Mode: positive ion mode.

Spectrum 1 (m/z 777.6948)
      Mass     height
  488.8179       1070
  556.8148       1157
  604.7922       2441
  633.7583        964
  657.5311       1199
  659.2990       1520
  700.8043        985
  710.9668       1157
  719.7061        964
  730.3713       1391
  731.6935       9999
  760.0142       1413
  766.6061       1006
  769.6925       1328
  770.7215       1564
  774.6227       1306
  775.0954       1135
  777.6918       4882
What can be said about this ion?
Ion formula C47H94NaO6+; adduct and structure open. A better scan would help confirm this. Some main peaks are unassigned, so the spectrum may be mixed. It comes off at 3.4 min.

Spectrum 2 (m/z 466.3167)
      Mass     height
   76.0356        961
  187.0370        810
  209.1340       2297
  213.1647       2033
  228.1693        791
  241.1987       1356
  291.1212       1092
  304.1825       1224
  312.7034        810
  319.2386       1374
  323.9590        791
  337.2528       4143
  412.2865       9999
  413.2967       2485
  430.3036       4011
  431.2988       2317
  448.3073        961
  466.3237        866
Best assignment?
Tentatively glycocholic acid, CC(CCC(=O)NCC(=O)O)C1CCC2C3C(O)CC4CC(O)CCC4(C)C3CC(O)C12C or a related isomer (C26H43NO6, [M+H]+). Likely class: Steroids and steroid derivatives. It comes off at 3.4 min.
Structure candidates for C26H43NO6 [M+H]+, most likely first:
- 0.26 glycocholic acid, CC(CCC(=O)NCC(=O)O)C1CCC2C3C(O)CC4CC(O)CCC4(C)C3CC(O)C12C
- 0.07 glycohyocholic acid, CC(CCC(=O)NCC(=O)O)C1CCC2C3C(O)C(O)C4CC(O)CCC4(C)C3CCC12C
- 0.06 CC(CCC(=O)NCC(=O)O)C1CCC2C3(O)CCC4CC(O)CCC4(C)C3CC(O)C12C
- 0.03 CC(CCC(=O)NCC(=O)O)C1CCC2C3CC(O)C4CC(O)CCC4(C)C3CC(O)C12C
- 0.58 not listed
Peak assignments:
- 187.0370: C11H7O3+
- 209.1340: C16H17+
- 213.1647: C16H21+
- 319.2386: C24H31+
- 337.2528: C24H33O+
- 412.2865: C26H38NO3+ (3 H2O lost)
- 448.3073: C26H42NO5+ (H2O lost)

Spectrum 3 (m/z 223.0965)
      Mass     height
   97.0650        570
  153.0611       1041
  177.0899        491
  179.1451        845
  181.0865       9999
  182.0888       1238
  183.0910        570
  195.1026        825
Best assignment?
Ion formula C12H15O4+; adduct and structure open. It comes off at 3.4 min.
Structure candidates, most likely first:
- 0.30 CMPF, CCCc1oc(CCC(=O)O)c(C(=O)O)c1C as [M+H-H2O]+
- 0.10 CC(=O)OC1=C(C)C(=O)C=C(C(C)C)C1=O as [M+H]+
- 0.60 not listed
Peak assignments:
- 97.0650: C6H9O+
- 177.0899: C11H13O2+ (CH2O2 lost)
- 181.0865: C10H13O3+ (C2H2O lost)
- 195.1026: C11H15O3+ (CO lost)

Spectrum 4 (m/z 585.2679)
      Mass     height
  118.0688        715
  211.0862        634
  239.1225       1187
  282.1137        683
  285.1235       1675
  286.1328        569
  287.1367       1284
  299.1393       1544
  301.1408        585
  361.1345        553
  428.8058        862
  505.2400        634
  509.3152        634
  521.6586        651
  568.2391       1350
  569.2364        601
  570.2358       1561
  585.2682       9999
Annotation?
Tentative composition C33H37N4O6+. A better scan would help confirm this. It comes off at 3.4 min.
Structure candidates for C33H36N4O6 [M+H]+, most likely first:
- 0.08 C=CC1=C(C)C(=O)NC1=Cc1[nH]c(Cc2[nH]c(C=C3NC(=O)C(C)=C3C=C)c(C)c2CCC(=O)O)c(CCC(=O)O)c1C
- 0.05 C=Cc1c(Cc2[nH]c(C=c3[nH]c(O)c(CCC(=O)O)c3=C)c(C)c2C=C)[nH]c(C=c2[nH]c(O)c(CCC(=O)O)c2=C)c1C
- 0.04 C=Cc1c(O)[nH]c(=Cc2[nH]c(Cc3[nH]c(C=c4[nH]c(O)c(C=C)c4=C)c(C)c3CCC(=O)O)c(CCC(=O)O)c2C)c1=C
- 0.83 not listed
Peak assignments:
- 211.0862: C13H11N2O+
- 239.1225: C8H19N2O6+
- 282.1137: C17H16NO3+
- 285.1235: C16H17N2O3+
- 286.1328: C19H16N3+
- 299.1393: C17H19N2O3+
- 361.1345: C25H17N2O+
- 505.2400: C28H33N4O5+ (C5H4O lost)
- 568.2391: C33H34N3O6+ (NH3 lost)
- 569.2364: C32H33N4O6+ (CH4 lost)
- 585.2682: precursor

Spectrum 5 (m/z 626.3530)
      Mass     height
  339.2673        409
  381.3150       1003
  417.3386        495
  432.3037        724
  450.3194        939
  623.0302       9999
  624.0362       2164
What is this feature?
Tentative composition C32H52NO11+. A better scan would help confirm this. Some main peaks are unassigned, so the spectrum may be mixed. It comes off at 3.5 min.

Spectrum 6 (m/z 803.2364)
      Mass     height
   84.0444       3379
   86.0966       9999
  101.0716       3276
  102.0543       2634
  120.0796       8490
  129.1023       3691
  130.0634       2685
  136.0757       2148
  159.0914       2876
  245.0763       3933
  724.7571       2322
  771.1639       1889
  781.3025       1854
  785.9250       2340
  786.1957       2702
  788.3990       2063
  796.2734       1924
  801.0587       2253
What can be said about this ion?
By mass alone: 102.0543 C4H8NO2+, 101.0716 C4H9N2O+, 86.0966 C5H12N+. Commonly read as 86.0966 (leucine or isoleucine immonium), though other structures fit. Formula: undetermined. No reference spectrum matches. It comes off at 3.6 min.

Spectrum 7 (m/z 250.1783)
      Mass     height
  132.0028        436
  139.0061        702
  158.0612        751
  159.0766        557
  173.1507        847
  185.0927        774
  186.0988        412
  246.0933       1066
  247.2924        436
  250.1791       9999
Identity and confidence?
Tentative composition C15H24NO2+. A better scan would help confirm this. It comes off at 3.6 min.

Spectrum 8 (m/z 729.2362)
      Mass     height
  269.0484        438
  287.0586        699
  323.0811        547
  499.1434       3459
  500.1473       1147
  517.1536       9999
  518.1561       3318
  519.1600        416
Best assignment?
Ranked ion formulas (unconfirmed): C36H41O16+ (score 0.22, explains 96%). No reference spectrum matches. It comes off at 3.6 min.

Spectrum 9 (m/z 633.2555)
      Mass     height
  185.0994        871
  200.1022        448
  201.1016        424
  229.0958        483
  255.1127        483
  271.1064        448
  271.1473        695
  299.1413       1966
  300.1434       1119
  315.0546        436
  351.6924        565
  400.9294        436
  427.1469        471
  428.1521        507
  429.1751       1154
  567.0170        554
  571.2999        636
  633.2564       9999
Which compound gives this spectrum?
Tentative composition C33H37N4O9+. This spectrum alone may not be enough to confirm it. It comes off at 3.7 min.
Peak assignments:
- 200.1022: C8H14N3O3+
- 201.1016: C12H13N2O+
- 255.1127: C15H15N2O2+
- 428.1521: C26H22NO5+
- 429.1751: C21H25N4O6+
- 633.2564: precursor

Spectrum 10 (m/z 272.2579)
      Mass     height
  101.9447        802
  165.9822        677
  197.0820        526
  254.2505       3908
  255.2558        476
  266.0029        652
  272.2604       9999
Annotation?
Tentative composition C16H34NO2+. It comes off at 3.8 min.
Structure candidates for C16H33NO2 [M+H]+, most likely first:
- 0.17 3-dehydrohexadecasphinganine, CCCCCCCCCCCCCC(=O)C(N)CO
- 0.83 not listed
Peak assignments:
- 254.2505: C16H32NO+ (H2O lost)
- 272.2604: precursor

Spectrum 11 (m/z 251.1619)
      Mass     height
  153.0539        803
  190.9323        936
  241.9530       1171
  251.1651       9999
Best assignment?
Tentative composition C15H23O3+. A better scan would help confirm this. It comes off at 3.8 min.

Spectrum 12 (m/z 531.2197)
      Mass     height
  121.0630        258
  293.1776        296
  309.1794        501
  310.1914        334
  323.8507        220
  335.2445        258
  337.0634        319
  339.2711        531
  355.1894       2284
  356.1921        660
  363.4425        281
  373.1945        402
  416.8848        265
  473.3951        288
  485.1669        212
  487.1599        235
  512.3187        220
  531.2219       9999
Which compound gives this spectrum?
Ion formula C26H36NaO10+; adduct and structure open. A better scan would help confirm this. It comes off at 3.8 min.
Peak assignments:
- 293.1776: C17H25O4+
- 309.1794: C19H26NaO2+
- 373.1945: C20H30NaO5+
- 487.1599: C23H28NaO10+ (C3H8 lost)
- 531.2219: precursor

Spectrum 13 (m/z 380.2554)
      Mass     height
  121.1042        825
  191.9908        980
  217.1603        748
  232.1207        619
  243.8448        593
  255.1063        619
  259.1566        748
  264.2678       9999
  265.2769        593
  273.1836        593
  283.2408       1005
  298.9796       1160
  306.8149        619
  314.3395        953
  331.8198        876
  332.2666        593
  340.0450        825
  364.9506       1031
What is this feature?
Ion formula C18H39NO5P+; adduct and structure open. It comes off at 4.0 min.

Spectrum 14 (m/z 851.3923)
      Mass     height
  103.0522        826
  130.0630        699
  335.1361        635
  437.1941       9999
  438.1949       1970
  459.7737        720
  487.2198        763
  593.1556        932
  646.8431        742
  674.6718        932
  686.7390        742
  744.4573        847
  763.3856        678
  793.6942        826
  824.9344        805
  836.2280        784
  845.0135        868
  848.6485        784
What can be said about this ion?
Tentative composition C48H60NaO12+. A better scan would help confirm this. It comes off at 4.0 min.
Peak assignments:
- 335.1361: C14H23O9+

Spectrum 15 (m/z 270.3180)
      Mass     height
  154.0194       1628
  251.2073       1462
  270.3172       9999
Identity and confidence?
Ion formula C18H40N+; adduct and structure open. A better scan would help confirm this. It comes off at 4.1 min.

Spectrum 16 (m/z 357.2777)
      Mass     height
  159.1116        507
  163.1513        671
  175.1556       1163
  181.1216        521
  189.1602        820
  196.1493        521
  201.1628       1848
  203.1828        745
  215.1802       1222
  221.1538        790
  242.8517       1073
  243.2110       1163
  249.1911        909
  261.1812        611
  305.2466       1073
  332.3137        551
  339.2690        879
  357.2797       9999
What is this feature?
Tentative composition C24H37O2+. It comes off at 4.1 min.

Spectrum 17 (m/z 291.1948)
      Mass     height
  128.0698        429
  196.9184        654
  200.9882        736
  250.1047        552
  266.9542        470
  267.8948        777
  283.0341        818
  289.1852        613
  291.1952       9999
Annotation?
Tentative composition C16H28NaO3+. This ion alone may not settle the call. It comes off at 4.3 min.

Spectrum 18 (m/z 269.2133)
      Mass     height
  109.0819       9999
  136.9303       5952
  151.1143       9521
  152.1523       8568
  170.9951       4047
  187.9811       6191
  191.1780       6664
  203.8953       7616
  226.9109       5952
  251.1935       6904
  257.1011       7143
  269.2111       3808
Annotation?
Tentative composition C16H29O3+. A better scan would help confirm this. Some main peaks are unassigned, so the spectrum may be mixed. It comes off at 4.3 min.

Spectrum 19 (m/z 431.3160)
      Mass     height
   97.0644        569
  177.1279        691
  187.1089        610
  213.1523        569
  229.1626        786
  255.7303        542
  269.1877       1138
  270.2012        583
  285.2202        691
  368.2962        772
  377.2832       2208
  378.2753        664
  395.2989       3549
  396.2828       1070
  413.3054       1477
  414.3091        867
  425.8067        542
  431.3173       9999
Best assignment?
Tentative composition C27H43O4+. It comes off at 4.4 min.

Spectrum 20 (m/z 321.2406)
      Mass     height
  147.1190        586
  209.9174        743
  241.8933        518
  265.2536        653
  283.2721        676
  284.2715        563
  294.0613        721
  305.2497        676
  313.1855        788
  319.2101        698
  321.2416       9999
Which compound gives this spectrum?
Tentative composition C20H33O3+. A better scan would help confirm this. It comes off at 4.8 min.

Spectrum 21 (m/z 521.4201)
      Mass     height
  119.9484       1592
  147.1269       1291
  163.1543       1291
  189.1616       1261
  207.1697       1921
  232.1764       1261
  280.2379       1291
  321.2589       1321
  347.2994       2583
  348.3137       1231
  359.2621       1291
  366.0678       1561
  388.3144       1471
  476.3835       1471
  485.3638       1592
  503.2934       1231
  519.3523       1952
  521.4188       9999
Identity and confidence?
Tentative composition C32H57O5+. A better scan would help confirm this. Some main peaks are unassigned, so the spectrum may be mixed. It comes off at 4.9 min.

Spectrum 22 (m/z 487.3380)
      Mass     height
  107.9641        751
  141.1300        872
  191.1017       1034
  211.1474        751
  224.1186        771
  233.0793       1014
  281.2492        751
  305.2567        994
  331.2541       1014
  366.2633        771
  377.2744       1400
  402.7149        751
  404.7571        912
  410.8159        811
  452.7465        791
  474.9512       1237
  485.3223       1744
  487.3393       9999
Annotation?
Tentative composition C28H48NaO5+. This ion alone may not settle the call. It comes off at 5.0 min.

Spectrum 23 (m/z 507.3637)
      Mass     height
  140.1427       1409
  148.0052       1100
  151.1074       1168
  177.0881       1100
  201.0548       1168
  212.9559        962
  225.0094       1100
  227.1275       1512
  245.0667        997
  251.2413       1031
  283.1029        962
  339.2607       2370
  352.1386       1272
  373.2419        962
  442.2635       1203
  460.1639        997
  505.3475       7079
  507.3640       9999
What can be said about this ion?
Tentative composition C28H52NaO6+. A better scan would help confirm this. It comes off at 5.0 min.

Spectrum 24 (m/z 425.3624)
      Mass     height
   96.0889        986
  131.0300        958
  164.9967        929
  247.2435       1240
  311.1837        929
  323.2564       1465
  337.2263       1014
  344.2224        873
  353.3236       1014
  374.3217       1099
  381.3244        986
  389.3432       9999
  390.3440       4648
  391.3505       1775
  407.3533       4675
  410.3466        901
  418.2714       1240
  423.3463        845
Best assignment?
Tentative composition C26H49O4+. It comes off at 5.0 min.
Peak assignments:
- 247.2435: C18H31+
- 323.2564: C20H35O3+
- 353.3236: C26H41+ (H8O4 lost)
- 389.3432: C26H45O2+ (2 H2O lost)
- 407.3533: C26H47O3+ (H2O lost)

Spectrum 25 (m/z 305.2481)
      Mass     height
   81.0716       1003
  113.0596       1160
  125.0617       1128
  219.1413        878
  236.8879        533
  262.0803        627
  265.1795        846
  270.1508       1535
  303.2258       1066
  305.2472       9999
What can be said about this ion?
Ion formula C20H33O2+; adduct and structure open. A better scan would help confirm this. It comes off at 5.0 min.

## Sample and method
Organism or sample type: Homo sapiens
Mass spectrometer: maXis
Preparation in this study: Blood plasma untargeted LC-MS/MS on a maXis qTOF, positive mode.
Method: LC-MS/MS positive mode maXis
Clinical group: after antibiotics
Material: blood plasma
Treatment: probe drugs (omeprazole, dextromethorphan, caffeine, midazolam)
Time: 240 min after dosing
Data set: INN - Drug Metabolism Blood
Tags: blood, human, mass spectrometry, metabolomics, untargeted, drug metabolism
